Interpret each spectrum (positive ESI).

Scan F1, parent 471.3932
{(83.050,54)[C5H7O+] (100.076,999)[C5H10NO+] (111.081,143)[C7H11O+] (128.107,40) (281.226,247)[C21H29+] (316.263,40)[C21H34NO+] (380.294,200) (426.336,47)[C28H44NO2+ loss of C2H7N] (440.315,49) (471.399,484)[precursor]}
ID: Ion formula probably C30H51N2O2+. RT 358 s.

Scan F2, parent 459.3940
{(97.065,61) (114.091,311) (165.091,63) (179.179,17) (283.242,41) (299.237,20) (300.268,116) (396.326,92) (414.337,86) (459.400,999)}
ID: Precursor loses C2H7N to 414.337. Ranked ion formulas (unconfirmed): C29H51N2O2+ (score 0.74, explains 95%). Top candidate: [M+H]+ of C29H50N2O2. Under C29H51N2O2+: fragments: 414.337 C27H44NO2+, 396.326 C27H42NO+, 300.268 C21H34N+, 299.237 C21H31O+, 283.242 C21H31+, 179.179 C13H23+, 165.091 C10H13O2+, 114.091 C6H12NO+, 97.065 C6H9O+. RT 349 s.

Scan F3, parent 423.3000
{(55.055,32)[C4H7+] (83.050,263)[C5H7O+] (147.044,248)[C9H7O2+] (204.102,48)[C12H14NO2+] (206.190,156)[C14H24N+] (218.117,540)[C13H16NO2+] (374.246,20) (392.257,83)[C26H34NO2+ loss of CH5N] (394.273,62)[C26H36NO2+ loss of CH3N] (423.300,999)[precursor]}
ID: Ion formula probably C27H39N2O2+. RT 358 s.

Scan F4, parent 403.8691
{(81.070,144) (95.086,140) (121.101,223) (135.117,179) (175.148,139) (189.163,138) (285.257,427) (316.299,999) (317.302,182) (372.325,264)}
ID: Low-mass fragments fit 135.117 C10H15+, 121.101 C9H13+, 95.086 C7H11+, 81.070 C6H9+. RT 353 s.

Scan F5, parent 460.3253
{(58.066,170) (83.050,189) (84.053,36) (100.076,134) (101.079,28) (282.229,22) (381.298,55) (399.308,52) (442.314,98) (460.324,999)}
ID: Ion formula probably C27H43N2O4+. What was isolated is the M+1 isotope of that ion. RT 344 s.

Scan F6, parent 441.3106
{(58.066,999)[C3H8N+] (83.050,424)[C5H7O+] (204.102,24) (284.200,23) (310.216,61)[C21H28NO+] (328.226,46)[C21H30NO2+] (392.257,124)[C26H34NO2+ loss of CH7NO] (410.268,50)[C26H36NO3+ loss of CH5N] (423.300,21) (441.310,483)[precursor]}
ID: Likely formula C27H40N2O3 ([M+H]+, ion C27H41N2O3+). Class: Steroids and steroid derivatives. RT 354 s.

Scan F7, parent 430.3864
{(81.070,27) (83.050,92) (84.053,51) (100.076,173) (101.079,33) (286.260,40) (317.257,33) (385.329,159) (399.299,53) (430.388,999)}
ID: The ion is C28H49N2O+. What was isolated is the M+1 isotope of that ion. RT 378 s.

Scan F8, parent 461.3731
{(62.061,124)[C2H8NO+] (74.061,53)[C3H8NO+] (83.050,161)[C5H7O+] (100.076,999)[C5H10NO+] (283.241,104)[C21H31+] (300.268,300)[C21H34N+] (382.310,322)[C26H40NO+ loss of C2H9NO2] (400.320,392)[C26H42NO2+ loss of C2H7NO] (420.311,120) (461.372,141)[precursor]}
ID: Likely formula C28H48N2O3 ([M+H]+, ion C28H49N2O3+). Class: Steroids and steroid derivatives. RT 341 s.

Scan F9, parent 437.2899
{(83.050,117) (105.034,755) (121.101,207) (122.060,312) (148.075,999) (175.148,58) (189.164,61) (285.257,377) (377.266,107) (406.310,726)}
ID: Low-mass fragments fit 122.060 C7H8NO+, 121.101 C9H13+, 83.050 C5H7O+. RT 375 s.

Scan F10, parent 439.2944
{(56.050,373)[C3H6N+] (83.050,999)[C5H7O+] (109.065,342)[C7H9O+] (177.054,89)[C10H9O3+] (248.127,94)[C14H18NO3+] (326.211,147)[C21H28NO2+] (390.240,103) (408.251,175) (421.284,626)[C27H37N2O2+ loss of H2O] (439.294,869)[precursor]}
ID: Ion formula probably C27H39N2O3+. RT 343 s.

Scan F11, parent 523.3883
{(58.029,22) (81.070,30) (105.034,73)[C7H5O+] (136.075,999)[C8H10NO+] (283.241,77)[C21H31+] (418.309,210)[C29H40NO+] (523.389,621)[precursor]}
ID: Tentatively CC(=O)OC1C(N(C)C(=O)c2ccccc2)CCC2(C)C3CCC4(C)C(CCC4C(C)N(C)C)C3CCC12 or a related isomer (C33H50N2O3, [M+H]+). Class: Steroids and steroid derivatives. RT 369 s.
Candidates for C33H50N2O3 [M+H]+, with the chance of each: CC(=O)OC1C(N(C)C(=O)c2ccccc2)CCC2(C)C3CCC4(C)C(CCC4C(C)N(C)C)C3CCC12: 41%; CC(=O)OC1CC2C(CCC3CC(N(C)C(=O)c4ccccc4)CCC32C)C2CCC(C(C)N(C)C)C12C: 13%; not listed: 46%

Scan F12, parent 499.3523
{(72.081,349)[C4H10N+] (83.050,900)[C5H7O+] (109.101,229)[C8H13+] (294.221,999)[C21H28N+] (296.236,216) (356.257,328) (376.263,584) (378.278,811)[C26H36NO+] (481.342,390)[C30H45N2O3+ loss of H2O] (499.354,198)[precursor]}
ID: Ion formula probably C30H47N2O4+. Class: Steroids and steroid derivatives. RT 366 s.

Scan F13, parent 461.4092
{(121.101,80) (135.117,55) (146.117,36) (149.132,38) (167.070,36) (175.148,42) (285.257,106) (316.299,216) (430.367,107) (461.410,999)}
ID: Precursor loses CH5N to 430.367. Ranked ion formulas (unconfirmed): C29H53N2O2+ (score 0.70, explains 83%). Top candidate: [M+H]+ of C29H52N2O2. Under C29H53N2O2+: fragment formulas: 430.367 C28H48NO2+, 316.299 C22H38N+, 285.257 C21H33+, 175.148 C13H19+, 149.132 C11H17+, 146.117 C7H16NO2+, 135.117 C10H15+, 121.101 C9H13+. RT 355 s.

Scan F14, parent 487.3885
{(83.050,106)[C5H7O+] (100.076,332)[C5H10NO+] (109.101,47)[C8H13+] (123.117,56)[C9H15+] (179.179,69)[C13H23+] (283.241,127)[C21H31+] (300.268,300)[C21H34N+] (382.310,358)[C26H40NO+] (442.331,53)[C28H44NO3+ loss of C2H7N] (487.389,999)[precursor]}
ID: Tentatively CC(=O)OC1CC2(C)C(CCC3C2CCC2(C)C3CCC2C(C)N(C)C)CC1NC(=O)C=C(C)C or a related isomer (C30H50N2O3, [M+H]+). Class: Steroids and steroid derivatives. RT 357 s.

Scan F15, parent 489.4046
{(81.070,33)[C6H9+] (102.092,284)[C5H12NO+] (283.242,119)[C21H31+] (300.268,419)[C21H34N+] (301.249,25)[C16H33N2O3+] (384.325,222) (402.337,26)[C26H44NO2+ loss of C4H9NO] (444.345,37) (448.379,32)[C28H50NO3+ loss of C2H3N] (489.404,999)[precursor]}
ID: Ion formula probably C30H53N2O3+. RT 363 s.

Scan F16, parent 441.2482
{(69.034,221)[C4H5O+] (83.050,391)[C5H7O+] (109.101,475)[C8H13+] (119.086,325)[C9H11+] (135.117,824)[C10H15+] (175.148,488)[C13H19+] (193.158,977)[C13H21O+] (211.169,999)[C13H23O2+] (213.075,196)[C10H13O5+] (231.086,166)[C10H15O6+]}
ID: Ion formula probably C23H37O8+. Another ion of the same compound would help confirm this. RT 361 s.

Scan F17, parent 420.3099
{(62.061,330)[C2H8NO+] (135.080,41)[C9H11O+] (217.159,18)[C15H21O+] (257.226,16)[C19H29+] (273.221,75)[C19H29O+] (281.226,55) (299.236,174)[C21H31O+] (360.289,24)[C23H38NO2+ loss of C2H4O2] (379.302,48) (420.310,999)[precursor]}
ID: Ion formula probably C25H42NO4+. RT 341 s.

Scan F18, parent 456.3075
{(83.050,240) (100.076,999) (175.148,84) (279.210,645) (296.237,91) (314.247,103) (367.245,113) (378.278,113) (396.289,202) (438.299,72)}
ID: Low-mass fragments fit 100.076 C5H10NO+. RT 360 s.

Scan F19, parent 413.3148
{(83.050,999)[C5H7O+] (84.053,214) (85.054,52) (204.102,94)[C12H14NO2+] (311.219,68) (312.223,86) (313.225,128) (314.247,308)[C21H32NO+ loss of C5H9NO] (396.289,251)[C26H38NO2+ loss of NH3] (413.317,28)[precursor]}
ID: Ion formula probably C26H41N2O2+. A better scan would help confirm this. RT 369 s.

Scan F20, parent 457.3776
{(83.050,35)[C5H7O+] (100.076,147)[C5H10NO+] (121.101,27)[C9H13+] (165.091,28)[C10H13O2+] (175.148,33)[C13H19+] (279.210,36) (280.214,103)[C16H28N2O2+•] (330.315,336)[C23H40N+] (397.292,33) (457.379,999)[precursor]}
ID: Ion formula probably C29H49N2O2+. RT 355 s.

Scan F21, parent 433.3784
{(62.061,99)[C2H8NO+] (121.101,112)[C9H13+] (135.117,55)[C10H15+] (149.132,53)[C11H17+] (175.148,50)[C13H19+] (189.164,47)[C14H21+] (285.257,198)[C21H33+] (346.310,84)[C23H40NO+ loss of C4H9NO] (372.325,219)[C25H42NO+ loss of C2H7NO] (433.378,999)[precursor]}
ID: Likely formula C27H48N2O2 ([M+H]+, ion C27H49N2O2+). Class: Steroids and steroid derivatives. RT 349 s.

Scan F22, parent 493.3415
{(105.034,221)[C7H5O+] (107.049,102)[C7H7O+] (121.065,61)[C8H9O+] (122.060,114)[C7H8NO+] (123.117,34)[C9H15+] (150.055,41)[C8H8NO2+] (179.179,45)[C13H23+] (281.226,50)[C21H29+] (299.237,108)[C21H31O+] (493.342,999)[precursor]}
ID: Likely formula C31H44N2O3 ([M+H]+, ion C31H45N2O3+). Class: Steroids and steroid derivatives. RT 360 s.

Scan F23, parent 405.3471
{(62.061,422)[C2H8NO+] (74.061,88)[C3H8NO+] (81.070,352)[C6H9+] (135.117,148)[C10H15+] (165.163,122)[C12H21+] (177.054,111) (191.180,121)[C14H23+] (285.257,730)[C21H33+] (344.294,999)[C23H38NO+ loss of C2H7NO] (360.317,122)}
ID: Likely formula C25H44N2O2 ([M+H]+, ion C25H45N2O2+). Class: Steroids and steroid derivatives. RT 349 s.
Candidates for C25H44N2O2 [M+H]+, with the chance of each: CC(=O)NC(C)C1CCC2C3CCC4CC([N+](C)(C)[O-])CCC4(C)C3CCC12C (in silico): 9%; CC(=O)NC1CCC2(C)C(CCC3C2CCC2(C)C3CCC2C(C)[N+](C)(C)[O-])C1 (in silico): 4%; not listed: 87%

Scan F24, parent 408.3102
{(62.061,371)[C2H8NO+] (83.050,721)[C5H7O+] (153.091,117)[C9H13O2+] (215.179,118)[C16H23+] (257.190,109) (289.216,258)[C19H29O2+] (308.200,851) (326.211,91) (390.242,96) (408.309,999)[precursor]}
ID: Ion formula probably C24H42NO4+. RT 340 s.

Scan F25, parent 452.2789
{(83.050,999)[C5H7O+] (120.081,119)[C8H10N+] (147.117,60)[C11H15+] (173.132,81)[C13H17+] (202.122,59)[C13H16NO+] (266.190,157)[C19H24N+] (292.205,230)[C21H26N+] (310.216,269)[C21H28NO+] (348.231,62)[C24H30NO+] (370.237,274)[C23H32NO3+ loss of C5H6O]}
ID: Likely formula C28H37NO4 ([M+H]+, ion C28H38NO4+). RT 350 s.

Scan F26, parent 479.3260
{(85.065,29)[C5H9O+] (105.034,289)[C7H5O+] (226.086,118)[C14H12NO2+] (240.101,32)[C15H14NO2+] (332.200,39)[C23H26NO+] (350.211,132)[C23H28NO2+] (398.248,21)[C28H32NO+ loss of C2H11NO2] (416.257,70)[C28H34NO2+ loss of C2H9NO] (434.267,21) (479.326,999)[precursor]}
ID: Likely formula C30H42N2O3 ([M+H]+, ion C30H43N2O3+). Class: Steroids and steroid derivatives. RT 347 s.

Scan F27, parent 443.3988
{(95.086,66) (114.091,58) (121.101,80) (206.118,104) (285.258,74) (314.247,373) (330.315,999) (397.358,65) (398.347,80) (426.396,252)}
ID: Ranked ion formulas (unconfirmed): C29H51N2O+ (score 0.71, explains 80%). Top candidate: [M+H]+ of C29H50N2O. Under C29H51N2O+: fragment formulas: 397.358 C27H45N2+, 330.315 C23H40N+, 314.247 C21H32NO+, 285.258 C21H33+, 121.101 C9H13+, 114.091 C6H12NO+, 95.086 C7H11+. RT 377 s.

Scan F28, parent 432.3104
{(135.116,31)[C10H15+] (171.116,33) (173.132,35)[C13H17+] (199.147,49)[C15H19+] (281.226,383)[C21H29+] (299.236,447)[C21H31O+] (317.302,33) (331.317,33) (391.333,53) (432.308,999)[precursor]}
ID: Ion formula probably C26H42NO4+. RT 374 s.

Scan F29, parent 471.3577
{(57.071,29) (81.070,41)[C6H9+] (83.050,74)[C5H7O+] (100.076,999)[C5H10NO+] (111.081,90)[C7H11O+] (177.164,30) (281.226,217)[C21H29+] (298.253,52)[C21H32N+] (380.294,130)[C26H38NO+ loss of C3H9NO2] (440.316,23)}
ID: Likely formula C29H46N2O3 ([M+H]+, ion C29H47N2O3+). Class: Steroids and steroid derivatives. RT 357 s.

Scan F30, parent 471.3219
{(55.055,80)[C4H7+] (62.061,204)[C2H8NO+] (72.081,203)[C4H10N+] (83.050,999)[C5H7O+] (88.076,73)[C4H10NO+] (165.091,112)[C10H13O2+] (310.216,425)[C21H28NO+] (392.258,200)[C26H34NO2+ loss of C2H9NO2] (410.268,259)[C26H36NO3+ loss of C2H7NO] (471.320,308)[precursor]}
ID: Ion formula probably C28H43N2O4+. Another ion of the same compound would help confirm this. RT 345 s.

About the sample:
Source: Sarcococca ruscifolia
MS platform: Orbitrap Fusion
Material: stem
Setting: botanical garden, adult live plants
Data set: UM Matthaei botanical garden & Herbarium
Keywords: Plant peptides
Repository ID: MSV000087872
